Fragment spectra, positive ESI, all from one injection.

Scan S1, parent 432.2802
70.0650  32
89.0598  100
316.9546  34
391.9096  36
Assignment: The ion is C18H42NO10+. This scan alone may not settle the call. Observed at 1.5 min. CE 50.
Peak formulas, by exact mass: 89.0598 C4H9O2+

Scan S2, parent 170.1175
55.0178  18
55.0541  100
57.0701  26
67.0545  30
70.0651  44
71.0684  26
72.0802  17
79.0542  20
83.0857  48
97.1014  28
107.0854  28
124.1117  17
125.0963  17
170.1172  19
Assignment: The ion is C9H16NO2+. This scan alone may not settle the call. Observed at 1.7 min. CE 50.
Peak formulas, by exact mass: 170.1172 C9H16NO2+ (precursor); 125.0963 C8H13O+ (loss of CH3NO); 124.1117 C8H14N+ (loss of CH2O2); 107.0854 C8H11+ (loss of CH5NO2); 97.1014 C7H13+ (loss of C2H3NO2); 83.0857 C6H11+ (loss of C3H5NO2); 79.0542 C6H7+ (loss of C3H9NO2); 72.0802 C4H10N+ (loss of C5H6O2); 70.0651 C4H8N+ (loss of C5H8O2); 67.0545 C5H7+ (loss of C4H9NO2); 57.0701 C4H9+ (loss of C5H7NO2); 55.0541 C4H7+ (loss of C5H9NO2); 55.0178 C3H3O+ (loss of C6H13NO)

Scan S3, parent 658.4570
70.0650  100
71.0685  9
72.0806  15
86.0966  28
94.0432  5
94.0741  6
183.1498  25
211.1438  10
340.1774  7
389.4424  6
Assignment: Low-mass fragments fit 86.0966 C5H12N+, 72.0806 C4H10N+, 70.0650 C4H8N+. Observed at 2.2 min. CE 50.

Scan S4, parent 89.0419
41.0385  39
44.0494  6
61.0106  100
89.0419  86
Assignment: Ion C4H9S+, likely [M+H]+ of C4H8S; structure open. Observed at 2.6 min. CE 50.
Candidates for C4H8S [M+H]+, with the chance of each: Tetrahydrothiophene, C1CCSC1 (0.13); 1-ethylidenethiirane, CC=S1CC1 (0.04); something else (0.83)
Peak formulas, by exact mass: 89.0419 C4H9S+ (precursor); 61.0106 C2H5S+ (loss of C2H4); 41.0385 C3H5+ (loss of CH4S)

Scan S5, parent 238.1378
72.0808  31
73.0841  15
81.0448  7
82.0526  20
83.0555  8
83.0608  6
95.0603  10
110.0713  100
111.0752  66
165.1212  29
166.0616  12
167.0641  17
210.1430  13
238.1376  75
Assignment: Losses from the precursor: CO to 210.1430. Low-mass fragments fit 110.0713 C5H8N3+, 95.0603 C5H7N2+, 81.0448 C4H5N2+, 72.0808 C4H10N+. Observed at 3.1 min. CE 50.

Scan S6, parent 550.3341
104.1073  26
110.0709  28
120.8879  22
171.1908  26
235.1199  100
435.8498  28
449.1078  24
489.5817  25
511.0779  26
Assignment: Low-mass fragments fit 110.0709 C5H8N3+, 104.1073 C5H14NO+. Observed at 3.5 min. CE 50.

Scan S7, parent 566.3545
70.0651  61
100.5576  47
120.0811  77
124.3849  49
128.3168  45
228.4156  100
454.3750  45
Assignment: Ion formula probably C28H48N5O7+. Some main peaks are unassigned, so the spectrum may be mixed. Observed at 3.8 min. CE 50.

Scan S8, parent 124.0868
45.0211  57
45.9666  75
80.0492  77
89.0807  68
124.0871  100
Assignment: Ion C6H10N3+, likely [M+H]+ of C6H9N3; structure open. Observed at 3.8 min. CE 50.

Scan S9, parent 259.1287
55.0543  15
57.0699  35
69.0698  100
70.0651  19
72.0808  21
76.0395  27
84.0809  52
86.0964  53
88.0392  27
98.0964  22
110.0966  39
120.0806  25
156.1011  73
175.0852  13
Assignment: Ion C11H19N2O5+, likely [M+H]+ of C11H18N2O5; structure open. Observed at 3.9 min. CE 50.
Peak formulas, by exact mass: 156.1011 C8H14NO2+ (loss of C3H5NO3); 120.0806 C8H10N+ (loss of C3H9NO5); 110.0966 C7H12N+ (loss of C4H7NO5); 98.0964 C6H12N+ (loss of C5H7NO5); 88.0392 C3H6NO2+ (loss of C8H13NO3); 86.0964 C5H12N+ (loss of C6H7NO5); 84.0809 C5H10N+ (loss of C6H9NO5); 76.0395 C2H6NO2+ (loss of C9H13NO3); 72.0808 C4H10N+ (loss of C7H9NO5); 70.0651 C4H8N+ (loss of C7H11NO5); 69.0698 C5H9+ (loss of C6H10N2O5); 57.0699 C4H9+; 55.0543 C4H7+

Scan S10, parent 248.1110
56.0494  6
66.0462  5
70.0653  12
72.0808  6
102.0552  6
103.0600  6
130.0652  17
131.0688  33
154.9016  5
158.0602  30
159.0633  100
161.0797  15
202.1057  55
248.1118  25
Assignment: Ion formula probably C13H15N2O3+. The selected precursor is its M+1 isotope peak. Observed at 3.9 min. CE 50.

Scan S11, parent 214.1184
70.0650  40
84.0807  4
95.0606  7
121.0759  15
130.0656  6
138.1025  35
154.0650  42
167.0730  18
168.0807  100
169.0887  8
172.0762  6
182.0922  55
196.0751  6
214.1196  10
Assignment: Ion C9H16N3O3+, likely [M+H]+ of C9H15N3O3; structure open. Some main peaks are unassigned, so the spectrum may be mixed. Observed at 4.4 min. CE 50.

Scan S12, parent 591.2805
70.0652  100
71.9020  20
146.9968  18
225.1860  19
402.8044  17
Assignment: Low-mass fragments fit 70.0652 C4H8N+. Observed at 5.0 min. CE 50.

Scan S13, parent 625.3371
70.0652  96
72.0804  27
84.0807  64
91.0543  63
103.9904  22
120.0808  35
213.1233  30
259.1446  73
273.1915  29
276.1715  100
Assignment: Low-mass fragments fit 120.0808 C8H10N+, 91.0543 C7H7+, 84.0807 C5H10N+, 72.0804 C4H10N+, 70.0652 C4H8N+. Observed at 5.3 min. CE 50.

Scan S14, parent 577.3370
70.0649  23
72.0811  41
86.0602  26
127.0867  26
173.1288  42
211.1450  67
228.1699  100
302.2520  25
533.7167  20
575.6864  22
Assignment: Low-mass fragments fit 173.1288 C8H17N2O2+, 127.0867 C6H11N2O+, 86.0602 C4H8NO+, 72.0811 C4H10N+, 70.0649 C4H8N+. Observed at 5.4 min. CE 50.

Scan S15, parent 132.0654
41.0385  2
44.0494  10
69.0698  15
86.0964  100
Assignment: Ion C5H10NO3+, likely [M+H]+ of C5H9NO3; structure open. Some main peaks are unassigned, so the spectrum may be mixed. The spectrum may be mixed. Observed at 5.5 min. CE 50.

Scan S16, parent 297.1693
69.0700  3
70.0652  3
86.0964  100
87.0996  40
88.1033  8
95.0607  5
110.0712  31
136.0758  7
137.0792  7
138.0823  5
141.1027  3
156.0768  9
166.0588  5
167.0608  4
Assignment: Low-mass fragments fit 136.0758 C8H10NO+, 110.0712 C5H8N3+, 86.0964 C5H12N+. Observed at 5.6 min. CE 50.

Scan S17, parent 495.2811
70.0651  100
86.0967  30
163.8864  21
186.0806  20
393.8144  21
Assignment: Low-mass fragments fit 86.0967 C5H12N+, 70.0651 C4H8N+. Observed at 5.9 min. CE 50.

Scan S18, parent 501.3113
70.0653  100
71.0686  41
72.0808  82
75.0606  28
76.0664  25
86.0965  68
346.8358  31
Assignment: Low-mass fragments fit 86.0965 C5H12N+, 72.0808 C4H10N+, 70.0653 C4H8N+. Candidate ion formulas, none certain: C32H41N2O3+, score 0.26. Observed at 6.0 min. CE 50.

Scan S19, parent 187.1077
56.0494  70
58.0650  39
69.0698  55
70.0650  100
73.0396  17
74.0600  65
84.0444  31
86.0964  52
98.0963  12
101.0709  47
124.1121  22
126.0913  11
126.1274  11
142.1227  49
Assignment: The ion is C8H15N2O3+. This scan alone may not settle the call. The spectrum may be mixed. Observed at 6.6 min. CE 50.
Peak formulas, by exact mass: 126.0913 C7H12NO+ (loss of CH3NO2); 101.0709 C4H9N2O+ (loss of C4H6O2); 98.0963 C6H12N+ (loss of C2H3NO3); 86.0964 C5H12N+ (loss of C3H3NO3); 84.0444 C4H6NO+ (loss of C4H9NO2); 74.0600 C3H8NO+ (loss of C5H7NO2); 73.0396 C2H5N2O+ (loss of C6H10O2); 70.0650 C4H8N+ (loss of C4H7NO3); 69.0698 C5H9+ (loss of C3H6N2O3); 58.0650 C3H8N+ (loss of C5H7NO3); 56.0494 C3H6N+ (loss of C5H9NO3)

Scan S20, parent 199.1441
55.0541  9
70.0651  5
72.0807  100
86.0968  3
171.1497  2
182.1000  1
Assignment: Low-mass fragments fit 72.0807 C4H10N+, 55.0541 C4H7+. Observed at 6.8 min. CE 50.

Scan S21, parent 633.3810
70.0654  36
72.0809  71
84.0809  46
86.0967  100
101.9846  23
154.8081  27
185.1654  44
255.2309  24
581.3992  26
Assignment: Low-mass fragments fit 86.0967 C5H12N+, 84.0809 C5H10N+, 72.0809 C4H10N+, 70.0654 C4H8N+. Observed at 6.9 min. CE 50.

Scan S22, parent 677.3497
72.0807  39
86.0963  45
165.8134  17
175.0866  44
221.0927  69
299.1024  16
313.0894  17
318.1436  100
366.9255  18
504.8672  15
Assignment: Low-mass fragments fit 86.0963 C5H12N+, 72.0807 C4H10N+. Observed at 6.9 min. CE 50.

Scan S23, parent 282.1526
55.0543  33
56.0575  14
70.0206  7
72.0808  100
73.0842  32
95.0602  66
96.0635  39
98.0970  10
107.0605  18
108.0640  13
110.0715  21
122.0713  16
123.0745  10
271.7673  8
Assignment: [M+H]+ of C14H20N2O4; probably Val-Tyr, CC(C)C(N)C(=O)NC(Cc1ccc(O)cc1)C(=O)O or a near isomer. The selected precursor is its M+1 isotope peak. Observed at 7.1 min. CE 50.

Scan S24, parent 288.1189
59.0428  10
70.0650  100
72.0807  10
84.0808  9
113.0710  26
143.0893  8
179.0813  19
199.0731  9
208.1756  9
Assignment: Candidate ion formulas, none certain: C11H18N3O6+, score 0.84. Top candidate: [M+H]+ of C11H17N3O6. Assuming C11H18N3O6+: fragment formulas: 179.0813 C9H11N2O2+, 113.0710 C5H9N2O+, 84.0808 C5H10N+, 72.0807 C4H10N+, 70.0650 C4H8N+. Observed at 7.2 min. CE 50.

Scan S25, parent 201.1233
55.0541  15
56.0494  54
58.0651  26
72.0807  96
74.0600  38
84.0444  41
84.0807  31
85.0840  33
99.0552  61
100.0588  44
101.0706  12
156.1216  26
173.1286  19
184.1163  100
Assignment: The ion is C9H17N2O3+. The spectrum may be mixed. Observed at 7.5 min. CE 50.
Candidates for C9H16N2O3 [M+H]+, with the chance of each: 3-[(1R)-1-hydroxyethyl]-6-propan-2-ylpiperazine-2,5-dione, CC(C)C1NC(=O)C(C(C)O)NC1=O (0.15); something else (0.85)
Peak formulas, by exact mass: 173.1286 C8H17N2O2+ (loss of CO); 101.0706 C4H9N2O+ (loss of C5H8O2); 99.0552 C4H7N2O+ (loss of C5H10O2); 84.0807 C5H10N+ (loss of C4H7NO3); 84.0444 C4H6NO+ (loss of C5H11NO2); 74.0600 C3H8NO+ (loss of C6H9NO2); 72.0807 C4H10N+ (loss of C5H7NO3); 58.0651 C3H8N+ (loss of C6H9NO3); 56.0494 C3H6N+ (loss of C6H11NO3); 55.0541 C4H7+ (loss of C5H10N2O3)

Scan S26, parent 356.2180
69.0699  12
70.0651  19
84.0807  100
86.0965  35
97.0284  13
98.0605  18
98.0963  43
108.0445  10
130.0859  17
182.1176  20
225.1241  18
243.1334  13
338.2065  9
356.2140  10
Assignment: Ion C17H30N3O5+, likely [M+H]+ of C17H29N3O5; structure open. Class: Carboxylic acids and derivatives. Observed at 8.2 min. CE 50.
Peak formulas, by exact mass: 356.2140 C17H30N3O5+ (precursor); 338.2065 C17H28N3O4+ (loss of H2O); 243.1334 C11H19N2O4+ (loss of C6H11NO); 225.1241 C11H17N2O3+ (loss of C6H13NO2); 182.1176 C10H16NO2+ (loss of C7H14N2O3); 130.0859 C6H12NO2+; 108.0445 C6H6NO+; 98.0963 C6H12N+; 98.0605 C5H8NO+; 97.0284 C5H5O2+; 86.0965 C5H12N+; 84.0807 C5H10N+; 70.0651 C4H8N+; 69.0699 C5H9+

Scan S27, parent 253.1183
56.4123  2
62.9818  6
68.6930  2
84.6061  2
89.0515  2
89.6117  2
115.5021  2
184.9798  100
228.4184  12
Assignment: The ion is C12H17N2O4+. This scan alone may not settle the call. Some main peaks are unassigned, so the spectrum may be mixed. The spectrum may be mixed. Observed at 8.2 min. CE 50.

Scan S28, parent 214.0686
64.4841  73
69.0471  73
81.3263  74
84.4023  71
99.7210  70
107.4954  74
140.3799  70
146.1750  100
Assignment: The ion is C7H13NNaO5+. This ion alone may not settle the call. Some main peaks are unassigned, so the spectrum may be mixed. Observed at 8.2 min. CE 50.

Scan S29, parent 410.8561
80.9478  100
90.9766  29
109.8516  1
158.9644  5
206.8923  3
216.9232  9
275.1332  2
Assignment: Likely inorganic or metal-containing ion. Observed at 8.2 min. CE 50.

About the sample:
Organism: Escherichia coli
Mass spectrometer: Thermo Orbitrap Exploris 240
Dose: 4x MIC
Time: 2 h
Material: culture supernatant
Strain: clinical isolate
Data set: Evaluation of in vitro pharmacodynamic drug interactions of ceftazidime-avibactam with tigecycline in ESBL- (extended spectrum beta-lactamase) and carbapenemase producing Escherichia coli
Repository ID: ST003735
